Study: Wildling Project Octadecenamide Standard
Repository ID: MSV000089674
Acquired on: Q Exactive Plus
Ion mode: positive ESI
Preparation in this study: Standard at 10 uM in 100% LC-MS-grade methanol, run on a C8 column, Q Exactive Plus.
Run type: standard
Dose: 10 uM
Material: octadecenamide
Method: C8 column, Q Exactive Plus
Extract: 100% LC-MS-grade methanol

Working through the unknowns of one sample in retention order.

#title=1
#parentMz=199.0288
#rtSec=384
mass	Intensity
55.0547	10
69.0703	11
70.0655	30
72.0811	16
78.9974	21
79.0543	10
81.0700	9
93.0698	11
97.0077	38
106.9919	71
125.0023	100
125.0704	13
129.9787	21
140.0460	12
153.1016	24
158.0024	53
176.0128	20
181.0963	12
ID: Fragments with one fitting formula: 79.0543 C6H7+, 55.0547 C4H7+.

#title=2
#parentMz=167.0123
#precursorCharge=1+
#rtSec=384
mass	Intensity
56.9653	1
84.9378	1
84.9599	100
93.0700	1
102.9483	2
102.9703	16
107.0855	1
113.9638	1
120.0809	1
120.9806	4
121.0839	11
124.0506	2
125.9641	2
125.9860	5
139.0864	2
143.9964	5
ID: Likely inorganic or metal-containing ion.

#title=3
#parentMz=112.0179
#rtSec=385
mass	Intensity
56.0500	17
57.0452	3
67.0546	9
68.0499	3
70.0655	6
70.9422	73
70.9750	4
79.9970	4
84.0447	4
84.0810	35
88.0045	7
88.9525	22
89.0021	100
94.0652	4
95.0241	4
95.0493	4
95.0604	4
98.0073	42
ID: Not annotated.

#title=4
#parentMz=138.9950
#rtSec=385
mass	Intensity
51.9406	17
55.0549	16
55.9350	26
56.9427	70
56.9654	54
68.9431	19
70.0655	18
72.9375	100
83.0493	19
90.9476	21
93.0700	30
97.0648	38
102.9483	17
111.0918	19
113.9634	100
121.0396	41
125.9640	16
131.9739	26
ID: Likely inorganic or metal-containing ion.

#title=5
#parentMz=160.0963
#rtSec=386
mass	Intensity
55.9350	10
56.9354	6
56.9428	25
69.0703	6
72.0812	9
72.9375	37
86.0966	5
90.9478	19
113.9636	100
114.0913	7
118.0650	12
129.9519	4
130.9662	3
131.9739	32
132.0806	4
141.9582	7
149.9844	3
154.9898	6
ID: Composition C7H14NO3+; not identified further. Some main peaks are unassigned, so the spectrum may be mixed.

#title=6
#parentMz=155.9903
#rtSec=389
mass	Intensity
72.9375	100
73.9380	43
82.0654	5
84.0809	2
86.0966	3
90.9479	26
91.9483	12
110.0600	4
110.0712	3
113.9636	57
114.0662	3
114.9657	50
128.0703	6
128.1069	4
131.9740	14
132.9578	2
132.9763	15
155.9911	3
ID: Likely inorganic or metal-containing ion.

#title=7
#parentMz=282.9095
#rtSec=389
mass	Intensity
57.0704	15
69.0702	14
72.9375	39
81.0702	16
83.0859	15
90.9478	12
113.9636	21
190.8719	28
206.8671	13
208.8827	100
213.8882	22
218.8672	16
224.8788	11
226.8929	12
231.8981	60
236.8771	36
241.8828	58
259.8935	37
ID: Likely inorganic or metal-containing ion.

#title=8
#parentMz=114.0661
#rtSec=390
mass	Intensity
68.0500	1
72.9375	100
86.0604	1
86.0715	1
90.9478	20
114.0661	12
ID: Ion formula probably C4H8N3O+. Some main peaks are unassigned, so the spectrum may be mixed.

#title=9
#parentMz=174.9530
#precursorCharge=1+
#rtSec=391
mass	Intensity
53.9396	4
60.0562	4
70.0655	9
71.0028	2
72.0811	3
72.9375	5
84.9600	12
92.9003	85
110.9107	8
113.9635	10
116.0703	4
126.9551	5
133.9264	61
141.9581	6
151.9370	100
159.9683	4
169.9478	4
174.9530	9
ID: Likely inorganic or metal-containing ion.

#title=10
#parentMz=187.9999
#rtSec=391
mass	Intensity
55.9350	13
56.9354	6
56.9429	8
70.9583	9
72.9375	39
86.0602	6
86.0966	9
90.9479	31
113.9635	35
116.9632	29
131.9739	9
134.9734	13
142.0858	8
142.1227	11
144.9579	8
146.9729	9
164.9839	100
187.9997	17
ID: Likely inorganic or metal-containing ion.

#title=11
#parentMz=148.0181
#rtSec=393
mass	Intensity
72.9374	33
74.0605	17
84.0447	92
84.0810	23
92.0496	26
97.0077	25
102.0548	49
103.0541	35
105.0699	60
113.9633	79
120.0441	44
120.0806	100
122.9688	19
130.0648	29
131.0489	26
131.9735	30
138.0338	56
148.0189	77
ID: Fragments with one fitting formula: 84.0447 C4H6NO+. Possible markers: 84.0447 (glutamate or glutamine fragment).

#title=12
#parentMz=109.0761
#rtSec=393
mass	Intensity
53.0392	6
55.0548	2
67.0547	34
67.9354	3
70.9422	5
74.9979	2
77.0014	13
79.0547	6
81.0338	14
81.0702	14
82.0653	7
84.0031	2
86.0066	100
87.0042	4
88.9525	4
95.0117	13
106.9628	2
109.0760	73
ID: Ion formula probably C6H9N2+. The call may need more than this one scan. Some main peaks are unassigned, so the spectrum may be mixed.

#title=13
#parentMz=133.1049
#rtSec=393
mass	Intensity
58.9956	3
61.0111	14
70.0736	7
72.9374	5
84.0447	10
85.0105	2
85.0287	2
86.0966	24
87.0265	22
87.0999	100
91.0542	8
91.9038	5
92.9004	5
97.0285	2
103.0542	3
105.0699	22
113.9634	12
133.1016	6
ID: Mass differences fit CH2O2 to 87.0999.

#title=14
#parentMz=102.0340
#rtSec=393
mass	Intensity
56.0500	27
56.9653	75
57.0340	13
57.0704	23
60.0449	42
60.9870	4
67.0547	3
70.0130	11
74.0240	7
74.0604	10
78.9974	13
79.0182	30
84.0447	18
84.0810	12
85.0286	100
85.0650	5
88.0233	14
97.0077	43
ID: No confident match or formula.

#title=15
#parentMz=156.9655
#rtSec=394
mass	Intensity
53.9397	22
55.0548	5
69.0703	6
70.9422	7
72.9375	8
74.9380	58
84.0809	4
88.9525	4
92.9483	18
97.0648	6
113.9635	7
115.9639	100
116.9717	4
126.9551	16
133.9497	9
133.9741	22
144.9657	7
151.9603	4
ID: Likely inorganic or metal-containing ion.

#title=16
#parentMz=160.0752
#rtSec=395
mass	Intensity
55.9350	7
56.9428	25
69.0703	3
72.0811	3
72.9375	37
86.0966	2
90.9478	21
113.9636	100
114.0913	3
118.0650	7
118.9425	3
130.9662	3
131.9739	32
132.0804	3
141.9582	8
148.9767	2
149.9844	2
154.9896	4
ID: Ion formula probably C10H10NO+. The call may need more than this one scan. Some main peaks are unassigned, so the spectrum may be mixed.

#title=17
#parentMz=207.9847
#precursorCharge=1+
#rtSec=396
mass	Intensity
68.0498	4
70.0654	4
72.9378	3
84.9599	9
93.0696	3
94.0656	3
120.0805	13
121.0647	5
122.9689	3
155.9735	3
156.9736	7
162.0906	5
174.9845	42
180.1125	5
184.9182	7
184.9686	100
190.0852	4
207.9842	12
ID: Likely inorganic or metal-containing ion.

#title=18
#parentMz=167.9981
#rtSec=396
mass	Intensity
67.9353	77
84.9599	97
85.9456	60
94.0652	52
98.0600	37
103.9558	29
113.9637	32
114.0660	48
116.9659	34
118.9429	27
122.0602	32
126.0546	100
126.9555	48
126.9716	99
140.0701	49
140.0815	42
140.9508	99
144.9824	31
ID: Unassigned.

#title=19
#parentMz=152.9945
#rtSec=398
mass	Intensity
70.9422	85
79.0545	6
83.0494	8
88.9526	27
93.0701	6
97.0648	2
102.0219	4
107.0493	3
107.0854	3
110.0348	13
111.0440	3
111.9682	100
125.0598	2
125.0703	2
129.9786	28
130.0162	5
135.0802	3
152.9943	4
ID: Unknown.

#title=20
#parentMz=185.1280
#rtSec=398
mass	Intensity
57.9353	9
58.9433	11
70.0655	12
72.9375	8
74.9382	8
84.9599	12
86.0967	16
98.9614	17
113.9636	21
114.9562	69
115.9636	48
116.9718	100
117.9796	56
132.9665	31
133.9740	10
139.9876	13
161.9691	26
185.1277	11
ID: Ion formula probably C9H17N2O2+. The call may need more than this one scan. Some main peaks are unassigned, so the spectrum may be mixed.

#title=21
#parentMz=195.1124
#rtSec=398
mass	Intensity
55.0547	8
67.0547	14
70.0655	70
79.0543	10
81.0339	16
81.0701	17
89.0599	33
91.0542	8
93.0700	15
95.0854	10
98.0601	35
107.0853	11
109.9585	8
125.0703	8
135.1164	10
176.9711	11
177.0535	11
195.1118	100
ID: Ion formula probably C10H15N2O2+.
Assigned peaks: m/z 55.0547 C4H7+ | m/z 67.0547 C5H7+ | m/z 70.0655 C4H8N+ | m/z 79.0543 C6H7+ | m/z 81.0339 C5H5O+ | m/z 81.0701 C6H9+ | m/z 91.0542 C7H7+ | m/z 93.0700 C7H9+ | m/z 95.0854 C7H11+ | m/z 98.0601 C5H8NO+ | m/z 107.0853 C8H11+ | m/z 125.0703 C6H9N2O+ | m/z 195.1118 C10H15N2O2+ precursor

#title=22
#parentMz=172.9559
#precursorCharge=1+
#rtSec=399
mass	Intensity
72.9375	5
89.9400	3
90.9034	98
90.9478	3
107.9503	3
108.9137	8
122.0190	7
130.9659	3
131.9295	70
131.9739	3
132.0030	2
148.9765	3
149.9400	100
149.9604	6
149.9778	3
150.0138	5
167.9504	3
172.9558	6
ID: Likely inorganic or metal-containing ion.

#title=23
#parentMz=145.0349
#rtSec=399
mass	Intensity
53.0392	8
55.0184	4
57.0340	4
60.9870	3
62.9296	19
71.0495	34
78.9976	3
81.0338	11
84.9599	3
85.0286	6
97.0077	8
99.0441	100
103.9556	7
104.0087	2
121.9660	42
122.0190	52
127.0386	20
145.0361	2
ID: Unassigned.

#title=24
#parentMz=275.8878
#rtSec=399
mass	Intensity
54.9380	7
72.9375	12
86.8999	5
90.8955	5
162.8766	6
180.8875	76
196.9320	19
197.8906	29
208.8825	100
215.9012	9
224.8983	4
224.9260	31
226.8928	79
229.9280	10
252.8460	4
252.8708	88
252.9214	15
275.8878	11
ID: Likely inorganic or metal-containing ion.

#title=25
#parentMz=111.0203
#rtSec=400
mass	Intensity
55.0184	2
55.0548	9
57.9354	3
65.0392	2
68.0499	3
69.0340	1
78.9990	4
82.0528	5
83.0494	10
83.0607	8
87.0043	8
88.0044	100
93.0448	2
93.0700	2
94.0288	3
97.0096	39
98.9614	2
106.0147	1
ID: No annotation.
